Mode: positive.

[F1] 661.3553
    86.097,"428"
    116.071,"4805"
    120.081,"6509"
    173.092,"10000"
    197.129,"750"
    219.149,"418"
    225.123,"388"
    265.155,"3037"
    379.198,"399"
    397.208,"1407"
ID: Tentative composition C32H49N6O9+. Retention 3.2 min.
Assigned peaks: 86.097 C5H12N+ | 116.071 C5H10NO2+ | 120.081 C8H10N+ | 173.092 C7H13N2O3+ | 197.129 C10H17N2O2+ | 219.149 C13H19N2O+ | 265.155 C14H21N2O3+ | 397.208 C18H29N4O6+

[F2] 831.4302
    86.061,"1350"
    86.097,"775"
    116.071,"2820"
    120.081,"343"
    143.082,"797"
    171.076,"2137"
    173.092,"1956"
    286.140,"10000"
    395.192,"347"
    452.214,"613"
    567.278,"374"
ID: Low-mass fragments fit 173.092 C7H13N2O3+, 171.076 C7H11N2O3+, 143.082 C6H11N2O2+, 116.071 C5H10NO2+, 86.097 C5H12N+, 86.061 C4H8NO+. Retention 3.2 min.

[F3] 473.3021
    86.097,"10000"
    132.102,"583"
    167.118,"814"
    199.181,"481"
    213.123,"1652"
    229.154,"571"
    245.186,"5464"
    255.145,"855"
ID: Low-mass fragments fit 132.102 C6H14NO2+, 86.097 C5H12N+. Commonly read as 86.097 (leucine or isoleucine immonium), though other structures fit. Retention 3.2 min.

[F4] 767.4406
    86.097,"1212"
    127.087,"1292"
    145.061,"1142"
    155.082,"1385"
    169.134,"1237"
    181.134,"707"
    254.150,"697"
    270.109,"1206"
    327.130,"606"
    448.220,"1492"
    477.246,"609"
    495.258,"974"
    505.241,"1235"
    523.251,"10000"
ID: Low-mass fragments fit 169.134 C9H17N2O+, 145.061 C5H9N2O3+, 127.087 C6H11N2O+, 86.097 C5H12N+. Retention 3.3 min.

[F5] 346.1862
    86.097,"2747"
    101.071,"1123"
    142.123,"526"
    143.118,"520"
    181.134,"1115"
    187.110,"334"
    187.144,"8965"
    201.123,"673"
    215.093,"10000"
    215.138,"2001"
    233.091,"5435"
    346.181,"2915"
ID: Low-mass fragments fit 101.071 C4H9N2O+, 86.097 C5H12N+. Commonly read as 86.097 (leucine or isoleucine immonium), though other structures fit. Retention 3.4 min.

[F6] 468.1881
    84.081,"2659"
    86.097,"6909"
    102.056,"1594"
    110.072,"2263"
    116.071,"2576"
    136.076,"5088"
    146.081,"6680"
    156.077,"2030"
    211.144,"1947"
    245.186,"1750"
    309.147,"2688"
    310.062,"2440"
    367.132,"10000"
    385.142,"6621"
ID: Low-mass fragments fit 146.081 C6H12NO3+, 136.076 C8H10NO+, 116.071 C5H10NO2+, 102.056 C4H8NO2+, 86.097 C5H12N+, 84.081 C5H10N+. Commonly read as 136.076 (tyrosine immonium), 86.097 (leucine or isoleucine immonium), 84.081 (lysine or pipecolate immonium), though other structures fit. Retention 3.4 min.

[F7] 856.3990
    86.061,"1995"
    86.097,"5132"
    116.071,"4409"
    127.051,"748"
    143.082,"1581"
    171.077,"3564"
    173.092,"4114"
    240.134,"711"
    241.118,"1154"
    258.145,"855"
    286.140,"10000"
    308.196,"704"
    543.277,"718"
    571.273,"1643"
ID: Low-mass fragments fit 173.092 C7H13N2O3+, 171.077 C7H11N2O3+, 143.082 C6H11N2O2+, 127.051 C5H7N2O2+, 116.071 C5H10NO2+, 86.097 C5H12N+, 86.061 C4H8NO+. Commonly read as 86.097 (leucine or isoleucine immonium), though other structures fit. Retention 3.4 min.

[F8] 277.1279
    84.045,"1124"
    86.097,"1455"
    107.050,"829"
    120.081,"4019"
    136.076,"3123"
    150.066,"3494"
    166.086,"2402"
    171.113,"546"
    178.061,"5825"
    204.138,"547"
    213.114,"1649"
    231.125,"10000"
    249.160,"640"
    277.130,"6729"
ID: Low-mass fragments fit 136.076 C8H10NO+, 120.081 C8H10N+, 107.050 C7H7O+, 86.097 C5H12N+, 84.045 C4H6NO+. Commonly read as 136.076 (tyrosine immonium), 120.081 (phenylalanine immonium), though other structures fit. Retention 3.4 min.

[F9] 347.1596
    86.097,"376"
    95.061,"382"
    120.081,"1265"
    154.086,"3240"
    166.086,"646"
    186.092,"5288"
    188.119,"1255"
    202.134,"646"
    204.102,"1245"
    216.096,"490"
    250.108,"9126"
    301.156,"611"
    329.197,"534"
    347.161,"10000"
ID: C18H23N2O5+; most likely C18H22N2O5 as [M+H]+. No structure assigned. Retention 3.5 min.
Assigned peaks: 86.097 C5H12N+ | 95.061 C5H7N2+ | 120.081 C8H10N+ | 154.086 C8H12NO2+ | 166.086 C9H12NO2+ | 186.092 C12H12NO+ | 204.102 C12H14NO2+ | 250.108 C13H16NO4+ | 301.156 C17H21N2O3+ | 347.161 C18H23N2O5+ precursor

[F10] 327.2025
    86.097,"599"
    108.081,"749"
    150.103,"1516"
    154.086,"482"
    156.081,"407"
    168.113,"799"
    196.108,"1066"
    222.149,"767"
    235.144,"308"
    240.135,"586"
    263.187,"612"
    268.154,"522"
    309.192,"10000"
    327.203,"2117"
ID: C15H27N4O4+; most likely C15H26N4O4 as [M+H]+. No structure assigned. Class: Carboxylic acids and derivatives. Retention 3.5 min.
Assigned peaks: 86.097 C5H12N+ | 108.081 C7H10N+ | 150.103 C8H12N3+ | 154.086 C8H12NO2+ | 156.081 C11H10N+ | 168.113 C8H14N3O+ | 196.108 C9H14N3O2+ | 222.149 C13H20NO2+ | 240.135 C11H18N3O3+ | 263.187 C14H23N4O+ | 268.154 C14H22NO4+ | 309.192 C15H25N4O3+ | 327.203 C15H27N4O4+ precursor

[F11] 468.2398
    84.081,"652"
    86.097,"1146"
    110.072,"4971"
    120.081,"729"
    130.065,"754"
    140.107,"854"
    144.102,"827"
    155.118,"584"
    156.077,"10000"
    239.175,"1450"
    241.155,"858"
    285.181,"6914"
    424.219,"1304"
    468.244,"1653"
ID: Low-mass fragments fit 156.077 C6H10N3O2+, 155.118 C8H15N2O+, 144.102 C7H14NO2+, 140.107 C8H14NO+, 130.065 C9H8N+, 120.081 C8H10N+, 86.097 C5H12N+, 84.081 C5H10N+. Retention 3.5 min.

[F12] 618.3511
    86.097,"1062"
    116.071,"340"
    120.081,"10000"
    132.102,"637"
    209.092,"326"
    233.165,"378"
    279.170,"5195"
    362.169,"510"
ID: Low-mass fragments fit 132.102 C6H14NO2+, 120.081 C8H10N+, 86.097 C5H12N+. Commonly read as 120.081 (phenylalanine immonium), though other structures fit. Retention 3.6 min.

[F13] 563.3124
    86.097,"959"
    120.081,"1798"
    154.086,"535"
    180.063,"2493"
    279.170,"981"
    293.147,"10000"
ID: Low-mass fragments fit 120.081 C8H10N+, 86.097 C5H12N+. Commonly read as 120.081 (phenylalanine immonium), though other structures fit. Retention 3.7 min.

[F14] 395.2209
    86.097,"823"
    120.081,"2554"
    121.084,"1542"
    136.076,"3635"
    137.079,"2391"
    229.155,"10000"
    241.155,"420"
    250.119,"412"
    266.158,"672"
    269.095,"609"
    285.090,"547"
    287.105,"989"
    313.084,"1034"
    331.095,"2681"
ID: Low-mass fragments fit 136.076 C8H10NO+, 120.081 C8H10N+, 86.097 C5H12N+. Commonly read as 136.076 (tyrosine immonium), 120.081 (phenylalanine immonium), though other structures fit. Retention 3.7 min.

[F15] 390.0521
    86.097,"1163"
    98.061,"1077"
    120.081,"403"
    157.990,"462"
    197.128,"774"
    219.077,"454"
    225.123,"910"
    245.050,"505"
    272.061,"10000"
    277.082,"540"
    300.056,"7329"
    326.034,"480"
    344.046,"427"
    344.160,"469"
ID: Tentative composition C17H14Cl2N5O2+. Retention 3.9 min.
Assigned peaks: 98.061 C5H8NO+ | 120.081 C8H10N+ | 344.046 C16H12Cl2N5+
Ranked candidates for C17H13Cl2N5O2 [M+H]+: O=C1c2c(Cl)cccc2-n2cnc(-c3nnc(CCl)o3)c2C2CCCN12 (14%) | other (86%)

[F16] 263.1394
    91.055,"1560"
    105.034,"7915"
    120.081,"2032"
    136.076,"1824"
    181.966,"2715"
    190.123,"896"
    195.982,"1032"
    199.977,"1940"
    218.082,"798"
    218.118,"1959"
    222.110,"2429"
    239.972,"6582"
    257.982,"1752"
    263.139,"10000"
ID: Tentative composition C14H19N2O3+. Retention 4.0 min.
Assigned peaks: 91.055 C7H7+ | 105.034 C7H5O+ | 120.081 C8H10N+ | 136.076 C8H10NO+ | 190.123 C12H16NO+ | 218.082 C12H12NO3+ | 218.118 C13H16NO2+ | 263.139 C14H19N2O3+ precursor

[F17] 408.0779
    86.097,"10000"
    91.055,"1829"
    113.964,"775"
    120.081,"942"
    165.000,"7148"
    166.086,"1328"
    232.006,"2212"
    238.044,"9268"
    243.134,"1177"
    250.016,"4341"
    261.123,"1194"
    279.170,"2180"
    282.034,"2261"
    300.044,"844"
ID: Reads as iron adduct ion (FeC14H26NO7S+). Retention 4.0 min.

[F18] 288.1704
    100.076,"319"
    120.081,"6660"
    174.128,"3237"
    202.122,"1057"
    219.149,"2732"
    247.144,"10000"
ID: Tentative composition C16H22N3O2+. Retention 4.0 min.
Assigned peaks: 120.081 C8H10N+ | 174.128 C12H16N+ | 202.122 C13H16NO+ | 219.149 C13H19N2O+ | 247.144 C14H19N2O2+

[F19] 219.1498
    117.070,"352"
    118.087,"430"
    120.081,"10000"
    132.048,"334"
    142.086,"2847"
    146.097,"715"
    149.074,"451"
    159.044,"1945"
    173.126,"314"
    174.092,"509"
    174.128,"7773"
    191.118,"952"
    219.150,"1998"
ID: C13H19N2O+; most likely C13H18N2O as [M+H]+. No structure assigned. Retention 4.1 min.
Assigned peaks: 120.081 C8H10N+ | 146.097 C10H12N+ | 174.128 C12H16N+ | 191.118 C11H15N2O+ | 219.150 C13H19N2O+ precursor

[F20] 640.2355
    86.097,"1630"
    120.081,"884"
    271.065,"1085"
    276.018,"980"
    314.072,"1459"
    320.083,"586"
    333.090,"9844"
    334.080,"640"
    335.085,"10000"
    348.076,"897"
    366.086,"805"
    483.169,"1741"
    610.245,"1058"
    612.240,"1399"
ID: Precursor loses CO to 612.240. Low-mass fragments fit 120.081 C8H10N+, 86.097 C5H12N+. Commonly read as 86.097 (leucine or isoleucine immonium), though other structures fit. Retention 4.4 min.

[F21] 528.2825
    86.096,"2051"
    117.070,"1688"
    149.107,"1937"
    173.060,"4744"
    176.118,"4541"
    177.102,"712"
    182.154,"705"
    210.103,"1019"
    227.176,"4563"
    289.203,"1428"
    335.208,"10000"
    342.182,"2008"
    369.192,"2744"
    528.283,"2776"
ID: C27H38N5O6+; most likely C27H37N5O6 as [M+H]+. No structure assigned. Retention 4.5 min.
Assigned peaks: 86.096 C5H12N+ | 117.070 C9H9+ | 149.107 C9H13N2+ | 173.060 C11H9O2+ | 176.118 C10H14N3+ | 177.102 C10H13N2O+ | 182.154 C11H20NO+ | 210.103 C13H12N3+ | 227.176 C12H23N2O2+ | 335.208 C17H27N4O3+ | 342.182 C19H24N3O3+ | 369.192 C20H25N4O3+ | 528.283 C27H38N5O6+ precursor

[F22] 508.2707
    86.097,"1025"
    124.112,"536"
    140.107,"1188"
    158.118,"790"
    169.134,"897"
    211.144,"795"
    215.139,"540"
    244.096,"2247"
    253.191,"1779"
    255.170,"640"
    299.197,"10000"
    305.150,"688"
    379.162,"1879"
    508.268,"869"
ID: Low-mass fragments fit 169.134 C9H17N2O+, 158.118 C8H16NO2+, 140.107 C8H14NO+, 124.112 C8H14N+, 86.097 C5H12N+. Retention 4.8 min.

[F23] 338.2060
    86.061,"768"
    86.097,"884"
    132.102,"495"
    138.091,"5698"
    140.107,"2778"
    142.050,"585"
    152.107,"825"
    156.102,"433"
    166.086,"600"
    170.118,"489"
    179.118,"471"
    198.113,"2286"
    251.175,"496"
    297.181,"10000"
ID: Low-mass fragments fit 152.107 C9H14NO+, 142.050 C6H8NO3+, 140.107 C8H14NO+, 138.091 C8H12NO+, 86.097 C5H12N+, 86.061 C4H8NO+. Ranked ion formulas (unconfirmed): C17H28N3O4+ 0.10. Retention 4.8 min.

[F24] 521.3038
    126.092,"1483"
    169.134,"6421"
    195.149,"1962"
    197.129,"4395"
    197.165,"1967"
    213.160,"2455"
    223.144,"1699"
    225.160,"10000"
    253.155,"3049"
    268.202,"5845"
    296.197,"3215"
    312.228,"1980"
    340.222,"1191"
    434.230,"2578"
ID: Low-mass fragments fit 126.092 C7H12NO+. Ranked ion formulas (unconfirmed): C28H45N2O5S+ 0.19. Retention 4.9 min.

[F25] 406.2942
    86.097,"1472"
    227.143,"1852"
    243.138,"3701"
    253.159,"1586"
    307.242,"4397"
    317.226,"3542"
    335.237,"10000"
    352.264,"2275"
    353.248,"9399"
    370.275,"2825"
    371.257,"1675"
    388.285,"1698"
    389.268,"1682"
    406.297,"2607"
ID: Tentatively CC(CCC(N)=O)C1CCC2C3C(O)CC4CC(O)CCC4(C)C3CC(=O)C12C or a related isomer (C24H39NO4, [M+H]+). Class: Steroids and steroid derivatives. Retention 5.0 min.
Assigned peaks: 86.097 C5H12N+ | 307.242 C23H31+ | 317.226 C24H29+ | 335.237 C24H31O+ | 352.264 C24H34NO+ | 353.248 C24H33O2+ | 370.275 C24H36NO2+ | 371.257 C24H35O3+ | 388.285 C24H38NO3+ | 389.268 C24H37O4+ | 406.297 C24H40NO4+ precursor
Ranked candidates: CC(CCC(N)=O)C1CCC2C3C(O)CC4CC(O)CCC4(C)C3CC(=O)C12C as [M+H]+ (41%) | 3,12-Diketocholanic acid, CC(CCC(=O)O)C1CCC2C3CCC4CC(=O)CCC4(C)C3CC(=O)C12C as [M+NH4]+ (10%) | other (49%)

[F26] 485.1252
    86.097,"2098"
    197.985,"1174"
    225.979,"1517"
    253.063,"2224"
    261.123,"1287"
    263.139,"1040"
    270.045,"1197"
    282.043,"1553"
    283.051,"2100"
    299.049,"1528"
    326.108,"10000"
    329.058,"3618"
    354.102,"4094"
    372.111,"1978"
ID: Low-mass fragments fit 86.097 C5H12N+. Commonly read as 86.097 (leucine or isoleucine immonium), though other structures fit. Retention 5.5 min.

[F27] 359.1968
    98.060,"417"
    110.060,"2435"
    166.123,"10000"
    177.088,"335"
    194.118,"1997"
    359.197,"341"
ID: Ranked ion formulas (unconfirmed): C20H27N2O4+ 0.89. The first would be C20H26N2O4 as [M+H]+. If C20H27N2O4+: main product ions: 194.118 C11H16NO2+, 166.123 C10H16NO+, 110.060 C6H8NO+, 98.060 C5H8NO+. Retention 5.5 min.

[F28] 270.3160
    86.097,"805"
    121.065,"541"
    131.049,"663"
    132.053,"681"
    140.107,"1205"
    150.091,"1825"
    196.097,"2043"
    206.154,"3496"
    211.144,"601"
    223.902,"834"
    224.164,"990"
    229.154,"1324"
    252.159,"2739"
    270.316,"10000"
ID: Tentative composition C18H40N+. Much of the strong signal is not assigned to this ion. Retention 5.8 min.

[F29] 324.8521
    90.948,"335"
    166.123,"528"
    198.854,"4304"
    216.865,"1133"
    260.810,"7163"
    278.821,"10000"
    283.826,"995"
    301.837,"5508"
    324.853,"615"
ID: Likely inorganic or metal-containing ion. Retention 6.0 min.

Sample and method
Source: Alteromonas
MS platform: Q Exactive
Preparation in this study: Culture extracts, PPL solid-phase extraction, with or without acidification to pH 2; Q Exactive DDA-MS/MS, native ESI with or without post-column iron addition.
Sample metadata: extract: PPL SPE, not acidified; method: native ESI with post-column iron addition; genotype: wild type; medium: iron-supplemented medium
Project: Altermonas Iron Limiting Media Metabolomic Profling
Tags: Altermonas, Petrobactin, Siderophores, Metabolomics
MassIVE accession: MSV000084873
